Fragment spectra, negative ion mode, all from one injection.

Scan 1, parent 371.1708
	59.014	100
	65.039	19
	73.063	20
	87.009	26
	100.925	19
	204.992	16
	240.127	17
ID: Ion formula probably C18H27O8-. Estimated probability 0.65. The spectrum may be mixed. tR 677 s. Collision energy 30.
Assigned peaks: 59.014: C2H3O2-; 65.039: C5H5-; 87.009: C3H3O3-

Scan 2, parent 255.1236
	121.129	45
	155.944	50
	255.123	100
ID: The ion is C13H19O5-. This scan alone may not settle the call. The spectrum may be mixed. tR 677 s. Collision energy 30.

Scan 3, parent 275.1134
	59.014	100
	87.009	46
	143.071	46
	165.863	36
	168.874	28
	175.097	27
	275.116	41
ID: Ion formula probably C12H19O7-. Estimated probability 0.57. The spectrum may be mixed. tR 677 s. Collision energy 30.
Assigned peaks: 59.014: C2H3O2-; 87.009: C3H3O3-; 143.071: C7H11O3-; 175.097: C8H15O4-; 275.116: C12H19O7- precursor

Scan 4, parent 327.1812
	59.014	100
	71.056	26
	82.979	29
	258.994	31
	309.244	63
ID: Ion formula probably C17H27O6-. This scan alone may not settle the call. The spectrum may be mixed. tR 677 s. Collision energy 30.

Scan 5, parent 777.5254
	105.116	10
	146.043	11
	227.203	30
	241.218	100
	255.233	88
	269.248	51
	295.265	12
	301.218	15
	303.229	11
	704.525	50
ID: Ion formula probably C44H75NO8P-. tR 677 s. Collision energy 30.

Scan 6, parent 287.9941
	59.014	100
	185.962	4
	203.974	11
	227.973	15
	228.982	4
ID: Ranked ion formulas (unconfirmed): C8H8N3O5P2- 0.64. Top candidate: [M-H]- of C8H9N3O5P2. Under C8H8N3O5P2-: main product ions: 227.973 C6H4N3O3P2-, 203.974 C4H4N3O3P2-, 59.014 C2H3O2-. Precursor loses C2H4O2 to 227.973. tR 678 s. Collision energy 30.

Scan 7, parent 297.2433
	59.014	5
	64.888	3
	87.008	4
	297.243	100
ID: Ion formula probably C18H33O3-. Estimated probability 0.87. tR 678 s. Collision energy 30.
Assigned peaks: 59.014: C2H3O2-; 87.008: C3H3O3-; 297.243: C18H33O3- precursor

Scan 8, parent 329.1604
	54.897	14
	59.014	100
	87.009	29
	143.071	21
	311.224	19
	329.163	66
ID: Ranked ion formulas (unconfirmed): C16H25O7- 0.89. Under C16H25O7-: peaks explained: 143.071 C7H11O3-, 87.009 C3H3O3-, 59.014 C2H3O2-. The spectrum may be mixed. tR 678 s. Collision energy 30.

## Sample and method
Organism or sample type: Caenorhabditis elegans
Mass spectrometer: Thermo Orbitrap ID-X Tribrid
Time: day 1 adult
Medium: NGM plates with OP50, 51 mM NaCl
Material: whole worms (day 1 adults)
Method: negative mode lipidomics, C18
Genotype: osm-8(dr170) mutant
Sample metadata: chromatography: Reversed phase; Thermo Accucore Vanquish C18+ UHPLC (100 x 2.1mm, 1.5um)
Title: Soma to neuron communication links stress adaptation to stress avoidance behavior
